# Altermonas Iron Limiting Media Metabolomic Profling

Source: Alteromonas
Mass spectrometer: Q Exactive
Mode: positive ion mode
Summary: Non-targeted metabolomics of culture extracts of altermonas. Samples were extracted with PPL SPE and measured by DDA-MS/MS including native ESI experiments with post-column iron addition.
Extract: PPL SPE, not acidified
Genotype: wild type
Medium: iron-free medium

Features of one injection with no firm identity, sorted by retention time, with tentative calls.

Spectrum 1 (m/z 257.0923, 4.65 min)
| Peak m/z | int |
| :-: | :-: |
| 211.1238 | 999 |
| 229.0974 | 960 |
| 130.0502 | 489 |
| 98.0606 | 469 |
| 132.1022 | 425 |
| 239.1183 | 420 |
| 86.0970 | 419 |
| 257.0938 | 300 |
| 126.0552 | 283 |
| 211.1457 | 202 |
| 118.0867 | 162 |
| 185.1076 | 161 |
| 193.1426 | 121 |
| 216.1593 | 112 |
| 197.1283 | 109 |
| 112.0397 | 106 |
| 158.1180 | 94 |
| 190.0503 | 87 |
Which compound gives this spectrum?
Ion formula probably C14H13N2O3+.

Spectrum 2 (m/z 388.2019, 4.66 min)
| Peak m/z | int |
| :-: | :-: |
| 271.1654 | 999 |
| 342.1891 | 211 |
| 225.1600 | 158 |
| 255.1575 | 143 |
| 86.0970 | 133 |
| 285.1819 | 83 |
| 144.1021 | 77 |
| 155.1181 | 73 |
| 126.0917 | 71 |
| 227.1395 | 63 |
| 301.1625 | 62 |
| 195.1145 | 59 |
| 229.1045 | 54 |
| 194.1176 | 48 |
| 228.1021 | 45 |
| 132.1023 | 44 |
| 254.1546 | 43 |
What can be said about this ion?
Fragments with one fitting formula: 155.1181 C8H15N2O+, 144.1021 C7H14NO2+, 126.0917 C7H12NO+, 86.0970 C5H12N+. Ranked ion formulas (unconfirmed): C16H30N5O4S+ (88% of fragment height). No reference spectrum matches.

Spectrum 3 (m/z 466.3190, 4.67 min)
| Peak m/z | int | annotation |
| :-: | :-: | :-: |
| 412.2850 | 999 | C26H38NO3+ loss of 3 H2O |
| 337.2527 | 611 | C24H33O+ |
| 319.2421 | 423 | C24H31+ |
| 194.0815 | 277 | C10H12NO3+ |
| 137.0235 | 249 | C7H5O3+ |
| 209.1327 | 200 | C16H17+ |
| 76.0400 | 197 | C2H6NO2+ |
| 307.1655 | 171 |  |
| 430.2955 | 168 | C26H40NO4+ loss of 2 H2O |
| 227.1433 | 162 | C16H19O+ |
| 213.1639 | 153 | C16H21+ |
| 158.0814 | 141 | C7H12NO3+ |
| 178.1226 | 115 | C11H16NO+ |
| 199.1483 | 107 | C15H19+ |
| 227.1790 | 106 | C17H23+ |
| 389.2598 | 95 |  |
| 229.1559 | 90 |  |
| 211.1479 | 83 | C16H19+ |
Annotation?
[M+H]+ of C26H43NO6; best candidate, uncertain: glycocholic acid, CC(CCC(=O)NCC(=O)O)C1CCC2C3C(O)CC4CC(O)CCC4(C)C3CC(O)C12C. Class: Steroids and steroid derivatives. Estimated probability 0.69.
Candidates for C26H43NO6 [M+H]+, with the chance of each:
  glycocholic acid, CC(CCC(=O)NCC(=O)O)C1CCC2C3C(O)CC4CC(O)CCC4(C)C3CC(O)C12C, p=69%
  CC(CCC(=O)NCC(=O)O)C1CCC2C3(O)CCC4CC(O)CCC4(C)C3CC(O)C12C, p=6%
  not listed, p=25%

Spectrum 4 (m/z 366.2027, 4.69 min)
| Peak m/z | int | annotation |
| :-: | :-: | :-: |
| 221.1286 | 999 | C12H17N2O2+ |
| 207.1127 | 974 | C11H15N2O2+ |
| 193.1338 | 461 | C11H17N2O+ |
| 179.1181 | 385 | C10H15N2O+ |
| 235.1076 | 230 | C12H15N2O3+ |
| 249.1234 | 223 | C13H17N2O3+ |
| 320.1997 | 151 |  |
| 366.2043 | 147 | C18H28N3O5+ (precursor) |
| 137.0711 | 140 | C7H9N2O+ |
| 166.0533 | 78 |  |
| 86.0956 | 72 | C5H12N+ |
| 303.1425 | 48 |  |
| 320.1629 | 48 |  |
| 173.1284 | 46 | C8H17N2O2+ |
| 120.0810 | 43 | C8H10N+ |
| 165.0663 | 41 | C8H9N2O2+ |
Best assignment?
Ion formula probably C18H28N3O5+. Estimated probability 0.51.

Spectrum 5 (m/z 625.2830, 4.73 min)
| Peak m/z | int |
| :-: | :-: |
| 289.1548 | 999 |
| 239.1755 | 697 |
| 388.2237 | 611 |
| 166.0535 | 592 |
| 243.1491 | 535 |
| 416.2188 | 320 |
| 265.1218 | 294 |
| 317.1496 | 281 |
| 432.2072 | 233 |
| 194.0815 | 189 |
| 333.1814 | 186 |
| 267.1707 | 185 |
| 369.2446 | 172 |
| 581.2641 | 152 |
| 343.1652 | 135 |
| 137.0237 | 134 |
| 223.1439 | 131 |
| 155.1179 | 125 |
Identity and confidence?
Fragments with one fitting formula: 155.1179 C8H15N2O+. No confident formula. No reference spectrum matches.

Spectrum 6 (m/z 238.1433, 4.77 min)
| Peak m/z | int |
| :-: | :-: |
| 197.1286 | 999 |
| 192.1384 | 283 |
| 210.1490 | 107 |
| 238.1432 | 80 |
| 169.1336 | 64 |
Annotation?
Ion formula probably C13H20NO3+. This ion alone may not settle the call. Some main peaks are unassigned, so the spectrum may be mixed.

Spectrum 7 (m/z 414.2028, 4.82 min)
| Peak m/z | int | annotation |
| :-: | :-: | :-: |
| 255.1126 | 999 | C15H15N2O2+ |
| 227.1180 | 987 | C14H15N2O+ |
| 283.1072 | 235 | C16H15N2O3+ |
| 91.0548 | 137 | C7H7+ |
| 120.0811 | 134 | C8H10N+ |
| 368.2016 | 134 |  |
| 86.0971 | 114 | C5H12N+ |
| 255.1344 | 87 | C12H19N2O4+ |
| 414.2049 | 61 | C22H28N3O5+ (precursor) |
| 193.1338 | 58 | C11H17N2O+ |
| 84.0815 | 44 | C5H10N+ |
| 144.0807 | 43 | C10H10N+ |
Annotation?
C22H28N3O5+; most likely C22H27N3O5 as [M+H]+. No structure assigned. Class: Carboxylic acids and derivatives. Estimated probability 0.74.

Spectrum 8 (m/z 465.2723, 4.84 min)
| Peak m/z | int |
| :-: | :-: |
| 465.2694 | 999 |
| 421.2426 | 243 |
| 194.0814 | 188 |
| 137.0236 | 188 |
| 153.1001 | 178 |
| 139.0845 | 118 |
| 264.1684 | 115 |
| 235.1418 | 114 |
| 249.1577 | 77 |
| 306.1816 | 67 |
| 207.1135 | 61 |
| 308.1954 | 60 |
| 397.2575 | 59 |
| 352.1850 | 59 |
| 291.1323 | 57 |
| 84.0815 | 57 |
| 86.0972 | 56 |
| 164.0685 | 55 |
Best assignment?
No confident formula. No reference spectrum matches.

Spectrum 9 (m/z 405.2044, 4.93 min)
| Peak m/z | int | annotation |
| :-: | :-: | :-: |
| 246.1126 | 999 | C14H16NO3+ |
| 274.1075 | 840 | C15H16NO4+ |
| 387.1921 | 525 | C21H27N2O5+ loss of H2O |
| 228.1019 | 305 | C14H14NO2+ |
| 131.0495 | 166 | C9H7O+ |
| 200.1071 | 137 | C13H14NO+ |
| 107.0497 | 131 | C7H7O+ |
| 241.1549 | 117 | C12H21N2O3+ |
| 86.0972 | 102 | C5H12N+ |
| 405.2068 | 92 | C21H29N2O6+ (precursor) |
| 229.1545 | 85 | C11H21N2O3+ |
| 149.0597 | 74 | C9H9O2+ |
| 195.1129 | 74 | C10H15N2O2+ |
| 209.1292 | 71 | C11H17N2O2+ |
| 174.1278 | 63 | C12H16N+ |
| 195.1500 | 62 | C11H19N2O+ |
| 141.0658 | 59 | C6H9N2O2+ |
| 177.0894 | 59 |  |
Annotation?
Ion formula probably C21H29N2O6+. Estimated probability 0.60.

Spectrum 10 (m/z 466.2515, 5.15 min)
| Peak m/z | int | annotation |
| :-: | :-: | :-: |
| 466.2517 | 999 | C21H37N3NaO7+ (precursor) |
| 265.1524 | 291 | C12H22N2NaO3+ |
| 422.2263 | 219 | C19H33N3NaO6+ loss of C2H4O |
| 279.1682 | 149 | C13H24N2NaO3+ |
| 235.1420 | 101 | C11H20N2NaO2+ |
| 307.1631 | 92 | C14H24N2NaO4+ |
| 309.1787 | 92 | C14H26N2NaO4+ |
| 353.1689 | 82 | C15H26N2NaO6+ |
| 166.0842 | 79 | C7H13NNaO2+ |
| 291.1316 | 75 | C13H20N2NaO4+ |
| 154.0841 | 72 | C6H13NNaO2+ |
| 309.1418 | 72 | C13H22N2NaO5+ |
| 249.1575 | 64 | C12H22N2NaO2+ |
| 420.2870 | 54 |  |
| 263.1367 | 49 | C12H20N2NaO3+ |
| 152.0684 | 47 | C6H11NNaO2+ |
| 305.1472 | 45 | C14H22N2NaO4+ |
| 307.2014 | 43 | C17H27N2O3+ |
What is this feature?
C21H37N3NaO7+; most likely C21H37N3O7 as [M+Na]+. No structure assigned. Estimated probability 0.81.

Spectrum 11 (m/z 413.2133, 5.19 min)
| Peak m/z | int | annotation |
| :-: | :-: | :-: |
| 413.2123 | 999 | C15H30N6NaO6+ (precursor) |
| 136.0759 | 595 | C8H10NO+ |
| 86.0970 | 386 | C5H12N+ |
| 223.1806 | 235 | C13H23N2O+ |
| 254.1175 | 231 |  |
| 269.1864 | 190 |  |
| 254.1397 | 155 |  |
| 120.0810 | 92 | C8H10N+ |
| 170.0815 | 88 | C8H12NO3+ |
| 204.1386 | 79 |  |
| 184.9418 | 53 |  |
| 324.1922 | 53 |  |
| 209.1655 | 51 | C12H21N2O+ |
| 182.0815 | 46 | C9H12NO3+ |
| 91.0549 | 46 | C7H7+ |
| 121.0288 | 42 | C7H5O2+ |
| 255.1710 | 41 | C13H23N2O3+ |
| 132.1022 | 41 | C6H14NO2+ |
Which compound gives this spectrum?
Likely Hexa(methoxymethyl)melamine, COCN(COC)c1nc(N(COC)COC)nc(N(COC)COC)n1 (C15H30N6O6, [M+Na]+). Class: Organonitrogen compounds. This ion alone may not settle the call. Estimated probability 0.84.

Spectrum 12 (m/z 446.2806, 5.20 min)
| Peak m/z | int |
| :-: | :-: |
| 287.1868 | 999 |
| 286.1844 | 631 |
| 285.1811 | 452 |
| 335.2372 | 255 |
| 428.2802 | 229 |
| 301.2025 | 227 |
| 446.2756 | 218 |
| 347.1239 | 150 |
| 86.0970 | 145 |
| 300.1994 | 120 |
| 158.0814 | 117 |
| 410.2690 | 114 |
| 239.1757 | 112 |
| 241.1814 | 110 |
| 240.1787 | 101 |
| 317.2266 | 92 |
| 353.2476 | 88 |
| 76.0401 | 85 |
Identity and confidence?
Fragments with one fitting formula: 158.0814 C7H12NO3+, 86.0970 C5H12N+. No confident formula. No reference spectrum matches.

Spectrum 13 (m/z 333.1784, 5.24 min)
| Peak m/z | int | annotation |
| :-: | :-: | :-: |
| 333.1804 | 999 | C16H26N2NaO4+ (precursor) |
| 287.1865 | 252 |  |
| 220.1325 | 214 |  |
| 274.1414 | 177 | C14H21NNaO3+ loss of C2H5NO |
| 192.1133 | 163 |  |
| 230.1518 | 116 | C13H21NNaO+ |
| 220.1077 | 116 |  |
| 289.2026 | 95 |  |
| 174.1278 | 70 | C12H16N+ |
| 187.0757 | 65 |  |
| 186.1489 | 51 | C10H20NO2+ |
| 86.0970 | 50 | C5H12N+ |
| 220.0915 | 44 |  |
| 292.1513 | 40 | C14H23NNaO4+ loss of C2H3N |
| 174.1021 | 26 |  |
| 147.0914 | 25 | C9H11N2+ |
| 219.1229 | 24 |  |
| 234.1092 | 21 |  |
What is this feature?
Ion formula C16H26N2NaO4+; adduct and structure open. This ion alone may not settle the call. Estimated probability 0.96.

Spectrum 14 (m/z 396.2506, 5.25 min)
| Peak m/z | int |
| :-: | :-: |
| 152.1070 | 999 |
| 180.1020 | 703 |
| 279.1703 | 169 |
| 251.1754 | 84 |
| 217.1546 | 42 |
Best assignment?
Fragments with one fitting formula: 152.1070 C9H14NO+. Ranked ion formulas (unconfirmed): C20H34N3O5+ (92% of fragment height). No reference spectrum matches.

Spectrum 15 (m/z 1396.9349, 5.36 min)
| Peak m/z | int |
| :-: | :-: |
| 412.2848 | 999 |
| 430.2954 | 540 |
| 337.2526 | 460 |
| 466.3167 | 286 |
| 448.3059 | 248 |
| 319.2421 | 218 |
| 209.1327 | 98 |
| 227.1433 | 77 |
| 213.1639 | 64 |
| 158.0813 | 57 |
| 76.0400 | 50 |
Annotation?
Fragments with one fitting formula: 158.0813 C7H12NO3+, 76.0400 C2H6NO2+. No confident formula. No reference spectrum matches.

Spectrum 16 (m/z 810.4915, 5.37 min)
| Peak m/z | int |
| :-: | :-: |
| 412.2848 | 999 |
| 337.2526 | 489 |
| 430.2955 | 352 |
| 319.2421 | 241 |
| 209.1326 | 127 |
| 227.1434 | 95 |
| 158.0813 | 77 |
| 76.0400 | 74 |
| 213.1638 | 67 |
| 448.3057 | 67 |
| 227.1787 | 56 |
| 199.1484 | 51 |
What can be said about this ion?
Fragments with one fitting formula: 158.0813 C7H12NO3+, 76.0400 C2H6NO2+. No confident formula. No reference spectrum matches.

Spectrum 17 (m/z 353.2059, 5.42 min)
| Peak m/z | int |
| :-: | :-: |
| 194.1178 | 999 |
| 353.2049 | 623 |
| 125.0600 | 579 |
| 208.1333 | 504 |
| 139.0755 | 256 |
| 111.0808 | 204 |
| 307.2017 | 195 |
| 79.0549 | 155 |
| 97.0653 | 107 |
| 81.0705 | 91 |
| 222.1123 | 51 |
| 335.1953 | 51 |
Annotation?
Losses from the precursor: CH2O2 to 307.2017. Fragments with one fitting formula: 125.0600 C7H9O2+, 111.0808 C7H11O+, 97.0653 C6H9O+, 81.0705 C6H9+, 79.0549 C6H7+. No confident formula. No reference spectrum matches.

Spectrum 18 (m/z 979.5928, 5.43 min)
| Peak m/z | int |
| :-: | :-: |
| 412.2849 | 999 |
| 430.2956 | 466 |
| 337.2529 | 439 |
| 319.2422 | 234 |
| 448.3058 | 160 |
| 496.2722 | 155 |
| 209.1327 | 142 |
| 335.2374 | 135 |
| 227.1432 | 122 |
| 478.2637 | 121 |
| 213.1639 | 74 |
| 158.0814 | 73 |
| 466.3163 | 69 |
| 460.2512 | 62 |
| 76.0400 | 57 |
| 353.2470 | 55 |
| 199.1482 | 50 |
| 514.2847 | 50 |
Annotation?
Fragments with one fitting formula: 158.0814 C7H12NO3+, 76.0400 C2H6NO2+. No confident formula. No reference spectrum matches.

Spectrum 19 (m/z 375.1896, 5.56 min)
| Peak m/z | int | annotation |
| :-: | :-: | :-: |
| 375.1890 | 999 | C18H28N2NaO5+ (precursor) |
| 262.1051 | 399 | C12H17NNaO4+ |
| 182.1179 | 157 | C10H16NO2+ |
| 218.1153 | 141 | C11H17NNaO2+ |
| 216.1005 | 73 | C11H15NNaO2+ |
| 230.1177 | 58 | C14H16NO2+ |
| 249.1211 | 52 | C11H18N2NaO3+ |
| 86.0971 | 30 | C5H12N+ |
| 149.0575 | 22 | C7H10NaO2+ |
| 329.1865 | 19 |  |
| 136.0372 | 18 | C5H7NNaO2+ |
| 184.1126 | 17 | C13H14N+ |
What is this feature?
C18H28N2NaO5+; most likely C18H28N2O5 as [M+Na]+. No structure assigned. Class: Carboxylic acids and derivatives. This ion alone may not settle the call. Estimated probability 0.87.

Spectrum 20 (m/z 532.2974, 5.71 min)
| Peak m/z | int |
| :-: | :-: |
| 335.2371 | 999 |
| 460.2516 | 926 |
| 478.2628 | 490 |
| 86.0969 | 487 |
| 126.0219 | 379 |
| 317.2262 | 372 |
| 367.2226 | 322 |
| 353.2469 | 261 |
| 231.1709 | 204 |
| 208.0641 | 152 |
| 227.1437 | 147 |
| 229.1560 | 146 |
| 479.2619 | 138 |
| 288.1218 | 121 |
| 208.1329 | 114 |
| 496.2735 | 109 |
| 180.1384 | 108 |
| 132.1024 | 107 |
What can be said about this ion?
Fragments with one fitting formula: 132.1024 C6H14NO2+, 86.0969 C5H12N+. Commonly read as 86.0969 (leucine or isoleucine immonium), though other structures fit. No confident formula. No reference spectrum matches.

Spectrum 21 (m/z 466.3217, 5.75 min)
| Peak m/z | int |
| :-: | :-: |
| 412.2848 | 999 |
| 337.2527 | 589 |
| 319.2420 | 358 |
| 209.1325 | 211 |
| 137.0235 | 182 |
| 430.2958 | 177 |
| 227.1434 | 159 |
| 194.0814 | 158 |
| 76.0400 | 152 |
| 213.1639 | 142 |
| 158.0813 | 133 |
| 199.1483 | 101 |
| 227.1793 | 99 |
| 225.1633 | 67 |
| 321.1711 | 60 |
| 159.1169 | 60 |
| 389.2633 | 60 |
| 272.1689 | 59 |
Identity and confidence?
Fragments with one fitting formula: 159.1169 C12H15+, 158.0813 C7H12NO3+, 76.0400 C2H6NO2+. No confident formula. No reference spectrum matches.

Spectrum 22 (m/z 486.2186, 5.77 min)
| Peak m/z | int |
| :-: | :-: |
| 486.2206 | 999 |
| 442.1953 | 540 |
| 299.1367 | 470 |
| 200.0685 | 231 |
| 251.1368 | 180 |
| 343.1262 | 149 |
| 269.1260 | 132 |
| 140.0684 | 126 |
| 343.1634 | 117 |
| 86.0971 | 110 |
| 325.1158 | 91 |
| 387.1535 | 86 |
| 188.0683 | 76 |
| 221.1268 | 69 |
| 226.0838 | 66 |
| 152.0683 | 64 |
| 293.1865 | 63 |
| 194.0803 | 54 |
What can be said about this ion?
Fragments with one fitting formula: 86.0971 C5H12N+. Commonly read as 86.0971 (leucine or isoleucine immonium), though other structures fit. No confident formula. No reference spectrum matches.

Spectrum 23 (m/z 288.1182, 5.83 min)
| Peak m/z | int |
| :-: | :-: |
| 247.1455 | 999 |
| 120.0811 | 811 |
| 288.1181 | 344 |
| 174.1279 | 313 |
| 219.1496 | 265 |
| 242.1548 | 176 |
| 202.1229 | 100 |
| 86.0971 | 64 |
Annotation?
Fragments with one fitting formula: 174.1279 C12H16N+, 120.0811 C8H10N+, 86.0971 C5H12N+. Commonly read as 120.0811 (phenylalanine immonium), though other structures fit. No confident formula. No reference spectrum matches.

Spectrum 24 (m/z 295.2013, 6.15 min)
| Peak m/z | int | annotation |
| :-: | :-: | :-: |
| 136.1123 | 999 | C9H14N+ |
| 249.1964 | 512 | C15H25N2O+ loss of CH2O2 |
| 80.0502 | 372 | C5H6N+ |
| 295.2013 | 312 | C16H27N2O3+ (precursor) |
| 136.0761 | 188 | C8H10NO+ |
| 181.1337 | 146 | C10H17N2O+ |
| 86.0970 | 119 | C5H12N+ |
| 94.0658 | 70 | C6H8N+ |
| 277.1911 | 52 | C16H25N2O2+ loss of H2O |
| 251.2120 | 51 | C15H27N2O+ loss of CO2 |
What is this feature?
Ion formula probably C16H27N2O3+. This scan alone may not settle the call. Estimated probability 0.53.

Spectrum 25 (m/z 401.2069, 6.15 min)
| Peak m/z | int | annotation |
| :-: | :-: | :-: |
| 212.1436 | 999 | C15H18N+ |
| 198.1280 | 942 | C14H16N+ |
| 357.2176 | 782 | C21H29N2O3+ loss of CO2 |
| 85.0291 | 519 | C4H5O2+ |
| 311.2119 | 388 | C20H27N2O+ loss of C2H2O4 |
| 156.0809 | 203 | C11H10N+ |
| 144.0811 | 190 | C10H10N+ |
| 177.0885 | 150 |  |
| 163.0728 | 103 |  |
| 239.1247 | 77 |  |
| 337.1918 | 73 | C21H25N2O2+ loss of CH2O2 + H2O |
| 207.0995 | 62 |  |
| 170.0964 | 49 | C12H12N+ |
| 209.1138 | 42 | C7H17N2O5+ |
What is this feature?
Ion formula probably C22H29N2O5+. This scan alone may not settle the call. Estimated probability 0.81.
